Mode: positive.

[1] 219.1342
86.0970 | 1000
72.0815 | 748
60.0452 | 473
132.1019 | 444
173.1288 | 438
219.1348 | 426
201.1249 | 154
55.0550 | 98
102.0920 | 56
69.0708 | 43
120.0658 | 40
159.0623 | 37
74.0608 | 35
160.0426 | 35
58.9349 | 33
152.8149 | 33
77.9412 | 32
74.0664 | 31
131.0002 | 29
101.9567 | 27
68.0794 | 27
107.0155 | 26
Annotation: Ion C9H19N2O4+, likely [M+H]+ of C9H18N2O4; structure open. Likely class: Carboxylic acids and derivatives. It comes off at 354 s.
Structure candidates for C9H18N2O4 [M+H]+, most likely first: Serylleucine, CC(C)CC(NC(=O)C(N)CO)C(=O)O (30%); Ser-Ile, CCC(C)C(NC(=O)C(N)CO)C(=O)O (13%); something else (57%)

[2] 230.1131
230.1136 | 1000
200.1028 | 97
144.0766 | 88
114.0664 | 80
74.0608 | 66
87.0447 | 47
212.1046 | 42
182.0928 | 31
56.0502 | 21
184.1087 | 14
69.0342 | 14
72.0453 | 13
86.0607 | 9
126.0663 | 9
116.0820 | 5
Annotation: Ion C9H16N3O4+, likely [M+H]+ of C9H15N3O4; structure open. Likely class: Carboxylic acids and derivatives. This scan alone may not settle the call. It comes off at 464 s.

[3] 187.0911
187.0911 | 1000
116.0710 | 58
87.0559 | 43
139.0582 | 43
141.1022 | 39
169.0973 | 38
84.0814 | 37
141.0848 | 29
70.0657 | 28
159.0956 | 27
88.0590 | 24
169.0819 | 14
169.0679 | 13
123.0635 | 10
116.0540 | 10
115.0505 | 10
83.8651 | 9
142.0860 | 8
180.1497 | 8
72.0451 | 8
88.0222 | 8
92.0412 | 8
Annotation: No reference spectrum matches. Formula: undetermined. Mass differences fit CO to 159.0956, CH2O2 to 141.0848. Low-mass fragments fit 87.0559 C3H7N2O+, 84.0814 C5H10N+, 70.0657 C4H8N+. Commonly read as 84.0814 (lysine or pipecolate immonium), 70.0657 (proline immonium), though other structures fit. It comes off at 459 s.

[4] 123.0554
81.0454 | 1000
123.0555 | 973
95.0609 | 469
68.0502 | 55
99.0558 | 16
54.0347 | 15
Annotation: Main product ions: 95.0609 C5H7N2+, 81.0454 C4H5N2+, 68.0502 C4H6N+. Likely imidazole propionate, O=C(O)CCc1c[nH]cn1 (C6H8N2O2, [M+H-H2O]+). Likely class: Azoles. It comes off at 457 s.
Structure candidates for C6H8N2O2 [M+H-H2O]+, most likely first: imidazole propionate, O=C(O)CCc1c[nH]cn1 (81%); something else (19%)

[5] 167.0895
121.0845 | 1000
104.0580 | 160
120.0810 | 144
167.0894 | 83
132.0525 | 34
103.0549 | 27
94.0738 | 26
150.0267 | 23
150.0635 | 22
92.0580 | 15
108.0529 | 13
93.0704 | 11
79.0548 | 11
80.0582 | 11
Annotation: Composition C9H12NO2+; not identified further. The selected precursor is its M+1 isotope peak. It comes off at 407 s.

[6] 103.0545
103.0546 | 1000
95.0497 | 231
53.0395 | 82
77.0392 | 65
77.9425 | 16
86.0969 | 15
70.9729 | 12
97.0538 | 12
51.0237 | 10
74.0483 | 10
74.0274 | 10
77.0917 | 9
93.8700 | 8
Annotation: Composition C8H7+; not identified further. This scan alone may not settle the call. It comes off at 417 s.

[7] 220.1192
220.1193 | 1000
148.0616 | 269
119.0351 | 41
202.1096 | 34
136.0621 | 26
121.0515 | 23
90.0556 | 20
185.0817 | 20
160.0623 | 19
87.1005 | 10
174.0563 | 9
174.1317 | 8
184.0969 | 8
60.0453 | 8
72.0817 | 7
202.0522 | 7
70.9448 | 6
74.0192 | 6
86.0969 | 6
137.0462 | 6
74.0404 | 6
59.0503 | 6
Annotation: Main product ions: 148.0616 C6H6N5+, 119.0351 C5H3N4+. Tentatively 3-ethyl-1-(7H-purin-6-yl)azetidin-3-ol, CCC1(O)CN(c2ncnc3nc[nH]c23)C1 or a related isomer (C10H13N5O, [M+H]+). It comes off at 357 s.
Structure candidates for C10H13N5O [M+H]+, most likely first: Zeatin, CC(=CCNc1nc[nH]c2ncnc1-2)CO (30%); 3-ethyl-1-(7H-purin-6-yl)azetidin-3-ol, CCC1(O)CN(c2ncnc3nc[nH]c23)C1 (9%); something else (61%)

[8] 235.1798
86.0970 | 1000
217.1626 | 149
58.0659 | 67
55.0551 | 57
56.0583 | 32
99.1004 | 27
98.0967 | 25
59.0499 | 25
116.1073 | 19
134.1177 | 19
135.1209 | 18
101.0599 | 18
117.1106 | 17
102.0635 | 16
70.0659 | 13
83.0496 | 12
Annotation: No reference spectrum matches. Candidate ion formulas, none certain: C14H23N2O+, score 0.80. Top candidate: [M+H]+ of C14H22N2O. Low-mass fragments fit 86.0970 C5H12N+, 58.0659 C3H8N+, 55.0551 C4H7+. Commonly read as 86.0970 (leucine or isoleucine immonium), though other structures fit. It comes off at 401 s.

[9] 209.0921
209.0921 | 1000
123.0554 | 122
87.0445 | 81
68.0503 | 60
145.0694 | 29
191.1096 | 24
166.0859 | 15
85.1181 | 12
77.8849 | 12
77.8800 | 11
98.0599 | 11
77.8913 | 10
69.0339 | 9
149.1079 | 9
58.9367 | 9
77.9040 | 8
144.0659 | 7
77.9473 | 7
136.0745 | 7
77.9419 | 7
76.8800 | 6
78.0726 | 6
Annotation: Ion C10H13N2O3+, likely [M+CH3CN+H]+ of C8H9NO3; structure open. This ion alone may not settle the call. It comes off at 400 s.

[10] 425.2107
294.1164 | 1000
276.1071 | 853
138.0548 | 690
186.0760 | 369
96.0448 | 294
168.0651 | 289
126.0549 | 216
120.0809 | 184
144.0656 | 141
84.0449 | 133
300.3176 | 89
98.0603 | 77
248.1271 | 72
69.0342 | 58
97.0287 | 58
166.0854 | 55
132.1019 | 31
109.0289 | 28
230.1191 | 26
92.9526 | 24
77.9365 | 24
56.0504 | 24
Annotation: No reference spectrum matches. Candidate ion formulas, none certain: C21H33N2O5S+, score 0.18. Low-mass fragments fit 144.0656 C6H10NO3+, 120.0809 C8H10N+, 84.0449 C4H6NO+. Commonly read as 120.0809 (phenylalanine immonium), though other structures fit. It comes off at 456 s.

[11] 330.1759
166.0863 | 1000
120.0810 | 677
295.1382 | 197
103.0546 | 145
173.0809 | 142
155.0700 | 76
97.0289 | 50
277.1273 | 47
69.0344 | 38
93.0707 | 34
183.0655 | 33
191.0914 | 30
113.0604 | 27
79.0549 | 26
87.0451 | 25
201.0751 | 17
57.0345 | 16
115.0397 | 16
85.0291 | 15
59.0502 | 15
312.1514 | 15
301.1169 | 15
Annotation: Composition C12H28NO9+; not identified further. This scan alone may not settle the call. The spectrum may be mixed. It comes off at 409 s.

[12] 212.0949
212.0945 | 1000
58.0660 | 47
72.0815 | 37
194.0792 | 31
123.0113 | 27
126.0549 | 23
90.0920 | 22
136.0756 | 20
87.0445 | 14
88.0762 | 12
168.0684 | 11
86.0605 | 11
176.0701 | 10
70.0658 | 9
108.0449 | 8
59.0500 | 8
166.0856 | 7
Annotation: Peaks explained: 126.0549 C6H8NO2+, 123.0113 C3H7O3S+, 90.0920 C4H12NO+, 87.0445 C4H7O2+, 72.0815 C4H10N+, 58.0660 C3H8N+. Tentative composition C7H18NO4S+. Likely class: Organic sulfonic acids and derivatives. It comes off at 401 s.
Structure candidates for C7H17NO4S [M+H]+, most likely first: C[N+](C)(CCO)CCCS(=O)(=O)[O-] (22%); something else (78%)

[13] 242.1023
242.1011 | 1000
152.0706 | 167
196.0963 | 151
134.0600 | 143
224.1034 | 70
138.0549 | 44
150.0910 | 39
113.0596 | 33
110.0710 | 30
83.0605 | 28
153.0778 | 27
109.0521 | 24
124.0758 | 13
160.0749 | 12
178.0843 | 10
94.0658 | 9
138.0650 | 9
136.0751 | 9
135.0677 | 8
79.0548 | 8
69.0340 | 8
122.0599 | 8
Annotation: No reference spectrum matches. Formula: undetermined. Mass differences fit CH2O2 to 196.0963, C5H7NO3 to 113.0596. Low-mass fragments fit 110.0710 C5H8N3+, 94.0658 C6H8N+, 83.0605 C4H7N2+. Commonly read as 110.0710 (histidine immonium), though other structures fit. It comes off at 385 s.

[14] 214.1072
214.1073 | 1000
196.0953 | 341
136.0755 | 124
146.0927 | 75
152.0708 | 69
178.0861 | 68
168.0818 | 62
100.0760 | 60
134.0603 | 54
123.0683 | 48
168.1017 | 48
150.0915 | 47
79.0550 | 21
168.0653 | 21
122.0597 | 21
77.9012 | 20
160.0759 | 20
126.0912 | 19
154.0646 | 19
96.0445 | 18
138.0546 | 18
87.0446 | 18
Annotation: Composition C10H16NO4+; not identified further. It comes off at 378 s.
Structure candidates for C10H15NO4 [M+H]+, most likely first: OCC(O)C(O)CNc1ccc(O)cc1 (10%); something else (90%)

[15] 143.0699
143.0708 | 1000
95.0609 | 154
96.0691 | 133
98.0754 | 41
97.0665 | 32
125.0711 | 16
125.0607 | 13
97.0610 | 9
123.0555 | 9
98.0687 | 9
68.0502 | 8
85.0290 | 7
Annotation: Tentative composition C7H11O3+. The call may need more than this one scan. It comes off at 412 s.

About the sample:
Species: Homo sapiens
Instrument: Thermo Q Exactive HF hybrid Orbitrap
Study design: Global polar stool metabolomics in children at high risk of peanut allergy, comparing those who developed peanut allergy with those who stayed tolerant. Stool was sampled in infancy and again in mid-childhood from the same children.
Sample metadata: clinical group: peanut allergic; material: feces; allergic infant: Allergic 8 yrs; chromatography: HILIC; SeQuant ZIC-pHILIC (150 x 2.1 mm,5um)
Study: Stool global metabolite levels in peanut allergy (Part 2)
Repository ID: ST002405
